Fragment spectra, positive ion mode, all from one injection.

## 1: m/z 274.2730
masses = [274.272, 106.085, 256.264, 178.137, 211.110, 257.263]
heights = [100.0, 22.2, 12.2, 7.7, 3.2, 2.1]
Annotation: Composition C16H36NO2+; not identified further.
Assigned peaks: m/z 106.085 C4H12NO2+ | m/z 256.264 C16H34NO+ (H2O lost) | m/z 274.272 C16H36NO2+ (precursor)
Candidates, with the chance of each: Palmitic acid, CCCCCCCCCCCCCCCC(=O)O as [M+NH4]+, p=30% | Lauryldiethanolamine, CCCCCCCCCCCCN(CCO)CCO as [M+H]+, p=9% | something else, p=61%

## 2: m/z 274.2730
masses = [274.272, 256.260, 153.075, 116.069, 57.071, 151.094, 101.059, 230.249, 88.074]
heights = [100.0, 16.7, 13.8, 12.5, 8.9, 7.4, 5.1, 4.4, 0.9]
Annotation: Composition C16H36NO2+; not identified further. A better scan would help confirm this.

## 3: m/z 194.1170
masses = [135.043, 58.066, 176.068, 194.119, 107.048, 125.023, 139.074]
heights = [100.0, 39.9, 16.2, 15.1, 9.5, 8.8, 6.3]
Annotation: Tentatively (4-carboxyphenyl)methyl-trimethylazanium, C[N+](C)(C)Cc1ccc(C(=O)O)cc1 (C11H16NO2, [M]+).
Assigned peaks: m/z 58.066 C3H8N+ | m/z 107.048 C7H7O+ (C4H9NO lost) | m/z 135.043 C8H7O2+ (C3H9N lost) | m/z 194.119 C11H16NO2+ (precursor)
Candidates for C11H16NO2 [M]+, with the chance of each: (4-carboxyphenyl)methyl-trimethylazanium, C[N+](C)(C)Cc1ccc(C(=O)O)cc1, p=57% | (3-carboxyphenyl)methyl-trimethylazanium, C[N+](C)(C)Cc1cccc(C(=O)O)c1, p=6% | something else, p=37%

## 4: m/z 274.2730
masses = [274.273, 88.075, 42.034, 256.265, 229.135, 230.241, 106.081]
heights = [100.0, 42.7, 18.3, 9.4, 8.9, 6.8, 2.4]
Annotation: Tentatively Lauryldiethanolamine, CCCCCCCCCCCCN(CCO)CCO or a related isomer (C16H35NO2, [M+H]+).
Assigned peaks: m/z 42.034 C2H4N+ | m/z 88.075 C4H10NO+ | m/z 274.273 C16H36NO2+ (precursor)
Candidates for C16H35NO2 [M+H]+, with the chance of each: Lauryldiethanolamine, CCCCCCCCCCCCN(CCO)CCO, p=61% | something else, p=39%

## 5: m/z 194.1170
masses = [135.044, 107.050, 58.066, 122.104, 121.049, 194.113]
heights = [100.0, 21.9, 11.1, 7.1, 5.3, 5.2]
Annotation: Tentatively (4-carboxyphenyl)methyl-trimethylazanium, C[N+](C)(C)Cc1ccc(C(=O)O)cc1 (C11H16NO2, [M]+).
Assigned peaks: m/z 58.066 C3H8N+ | m/z 107.050 C7H7O+ (C4H9NO lost) | m/z 135.044 C8H7O2+ (C3H9N lost)
Candidates for C11H16NO2 [M]+, with the chance of each: (4-carboxyphenyl)methyl-trimethylazanium, C[N+](C)(C)Cc1ccc(C(=O)O)cc1, p=57% | (3-carboxyphenyl)methyl-trimethylazanium, C[N+](C)(C)Cc1cccc(C(=O)O)c1, p=6% | something else, p=37%

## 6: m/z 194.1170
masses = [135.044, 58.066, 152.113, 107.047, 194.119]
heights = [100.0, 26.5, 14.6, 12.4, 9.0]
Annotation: Tentatively (4-carboxyphenyl)methyl-trimethylazanium, C[N+](C)(C)Cc1ccc(C(=O)O)cc1 (C11H16NO2, [M]+).
Assigned peaks: m/z 58.066 C3H8N+ | m/z 135.044 C8H7O2+ (C3H9N lost) | m/z 194.119 C11H16NO2+ (precursor)
Candidates for C11H16NO2 [M]+, with the chance of each: (4-carboxyphenyl)methyl-trimethylazanium, C[N+](C)(C)Cc1ccc(C(=O)O)cc1, p=58% | (3-carboxyphenyl)methyl-trimethylazanium, C[N+](C)(C)Cc1cccc(C(=O)O)c1, p=6% | something else, p=36%

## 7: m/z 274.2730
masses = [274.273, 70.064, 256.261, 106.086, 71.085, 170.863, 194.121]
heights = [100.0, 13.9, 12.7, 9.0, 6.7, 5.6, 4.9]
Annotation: Tentatively Lauryldiethanolamine, CCCCCCCCCCCCN(CCO)CCO or a related isomer (C16H35NO2, [M+H]+).
Assigned peaks: m/z 70.064 C4H8N+ | m/z 71.085 C5H11+ | m/z 106.086 C4H12NO2+ | m/z 274.273 C16H36NO2+ (precursor)
Candidates, with the chance of each: Lauryldiethanolamine, CCCCCCCCCCCCN(CCO)CCO as [M+H]+, p=52% | Ethyl myristate, CCCCCCCCCCCCCC(=O)OCC as [M+NH4]+, p=4% | Methyl pentadecanoate, CCCCCCCCCCCCCCC(=O)OC as [M+NH4]+, p=3% | something else, p=41%

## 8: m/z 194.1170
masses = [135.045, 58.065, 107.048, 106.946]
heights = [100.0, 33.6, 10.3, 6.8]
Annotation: Tentatively (4-carboxyphenyl)methyl-trimethylazanium, C[N+](C)(C)Cc1ccc(C(=O)O)cc1 (C11H16NO2, [M]+).
Assigned peaks: m/z 58.065 C3H8N+ | m/z 135.045 C8H7O2+ (C3H9N lost)
Candidates for C11H16NO2 [M]+, with the chance of each: (4-carboxyphenyl)methyl-trimethylazanium, C[N+](C)(C)Cc1ccc(C(=O)O)cc1, p=58% | (3-carboxyphenyl)methyl-trimethylazanium, C[N+](C)(C)Cc1cccc(C(=O)O)c1, p=6% | something else, p=36%

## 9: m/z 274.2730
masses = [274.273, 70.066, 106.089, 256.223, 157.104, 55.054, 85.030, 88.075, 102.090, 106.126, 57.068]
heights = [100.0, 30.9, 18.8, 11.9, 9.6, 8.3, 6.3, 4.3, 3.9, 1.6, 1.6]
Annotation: Composition C16H36NO2+; not identified further.

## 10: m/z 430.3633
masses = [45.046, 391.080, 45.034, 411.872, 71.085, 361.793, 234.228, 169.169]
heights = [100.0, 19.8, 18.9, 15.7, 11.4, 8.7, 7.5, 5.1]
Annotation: Fragments with one fitting formula: 169.169 C10H21N2+, 71.085 C5H11+, 45.034 C2H5O+. Tentative formulas, best first: C23H48N3O4+ (score 0.30, explains 55%). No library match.

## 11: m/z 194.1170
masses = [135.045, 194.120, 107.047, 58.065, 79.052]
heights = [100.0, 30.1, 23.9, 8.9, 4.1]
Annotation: Tentatively (4-carboxyphenyl)methyl-trimethylazanium, C[N+](C)(C)Cc1ccc(C(=O)O)cc1 (C11H16NO2, [M]+).
Assigned peaks: m/z 58.065 C3H8N+ | m/z 135.045 C8H7O2+ (C3H9N lost)
Candidates for C11H16NO2 [M]+, with the chance of each: (4-carboxyphenyl)methyl-trimethylazanium, C[N+](C)(C)Cc1ccc(C(=O)O)cc1, p=57% | (3-carboxyphenyl)methyl-trimethylazanium, C[N+](C)(C)Cc1cccc(C(=O)O)c1, p=6% | something else, p=37%

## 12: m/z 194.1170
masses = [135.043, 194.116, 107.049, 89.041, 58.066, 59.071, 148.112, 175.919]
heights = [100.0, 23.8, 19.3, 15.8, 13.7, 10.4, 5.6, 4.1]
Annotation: Tentatively (4-carboxyphenyl)methyl-trimethylazanium, C[N+](C)(C)Cc1ccc(C(=O)O)cc1 (C11H16NO2, [M]+).
Assigned peaks: m/z 58.066 C3H8N+ | m/z 107.049 C7H7O+ (C4H9NO lost) | m/z 135.043 C8H7O2+ (C3H9N lost) | m/z 148.112 C10H14N+ (CH2O2 lost) | m/z 194.116 C11H16NO2+ (precursor)
Candidates for C11H16NO2 [M]+, with the chance of each: (4-carboxyphenyl)methyl-trimethylazanium, C[N+](C)(C)Cc1ccc(C(=O)O)cc1, p=56% | (3-carboxyphenyl)methyl-trimethylazanium, C[N+](C)(C)Cc1cccc(C(=O)O)c1, p=6% | something else, p=38%

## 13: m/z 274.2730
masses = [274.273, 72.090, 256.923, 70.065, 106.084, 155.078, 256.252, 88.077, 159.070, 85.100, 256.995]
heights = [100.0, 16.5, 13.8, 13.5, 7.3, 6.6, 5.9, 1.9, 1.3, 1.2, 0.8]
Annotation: Ion formula probably C16H36NO2+.

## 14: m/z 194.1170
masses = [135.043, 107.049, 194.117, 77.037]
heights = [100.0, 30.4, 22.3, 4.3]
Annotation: Tentatively (4-carboxyphenyl)methyl-trimethylazanium, C[N+](C)(C)Cc1ccc(C(=O)O)cc1 (C11H16NO2, [M]+).
Assigned peaks: m/z 77.037 C6H5+ | m/z 107.049 C7H7O+ (C4H9NO lost) | m/z 135.043 C8H7O2+ (C3H9N lost) | m/z 194.117 C11H16NO2+ (precursor)
Candidates for C11H16NO2 [M]+, with the chance of each: (4-carboxyphenyl)methyl-trimethylazanium, C[N+](C)(C)Cc1ccc(C(=O)O)cc1, p=56% | (3-carboxyphenyl)methyl-trimethylazanium, C[N+](C)(C)Cc1cccc(C(=O)O)c1, p=6% | something else, p=38%

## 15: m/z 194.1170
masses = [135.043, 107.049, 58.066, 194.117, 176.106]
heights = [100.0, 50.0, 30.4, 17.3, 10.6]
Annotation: Tentatively (4-carboxyphenyl)methyl-trimethylazanium, C[N+](C)(C)Cc1ccc(C(=O)O)cc1 (C11H16NO2, [M]+).
Assigned peaks: m/z 58.066 C3H8N+ | m/z 107.049 C7H7O+ (C4H9NO lost) | m/z 135.043 C8H7O2+ (C3H9N lost) | m/z 176.106 C11H14NO+ (H2O lost) | m/z 194.117 C11H16NO2+ (precursor)
Candidates for C11H16NO2 [M]+, with the chance of each: (4-carboxyphenyl)methyl-trimethylazanium, C[N+](C)(C)Cc1ccc(C(=O)O)cc1, p=56% | (3-carboxyphenyl)methyl-trimethylazanium, C[N+](C)(C)Cc1cccc(C(=O)O)c1, p=6% | something else, p=38%

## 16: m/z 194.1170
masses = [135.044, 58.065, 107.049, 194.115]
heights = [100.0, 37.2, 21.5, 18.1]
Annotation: Tentatively (4-carboxyphenyl)methyl-trimethylazanium, C[N+](C)(C)Cc1ccc(C(=O)O)cc1 (C11H16NO2, [M]+).
Assigned peaks: m/z 58.065 C3H8N+ | m/z 107.049 C7H7O+ (C4H9NO lost) | m/z 135.044 C8H7O2+ (C3H9N lost) | m/z 194.115 C11H16NO2+ (precursor)
Candidates for C11H16NO2 [M]+, with the chance of each: (4-carboxyphenyl)methyl-trimethylazanium, C[N+](C)(C)Cc1ccc(C(=O)O)cc1, p=58% | (3-carboxyphenyl)methyl-trimethylazanium, C[N+](C)(C)Cc1cccc(C(=O)O)c1, p=6% | something else, p=36%

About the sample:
Source: Homo sapiens
Mass spectrometer: 6545 Q-TOF LC/MS
Dataset: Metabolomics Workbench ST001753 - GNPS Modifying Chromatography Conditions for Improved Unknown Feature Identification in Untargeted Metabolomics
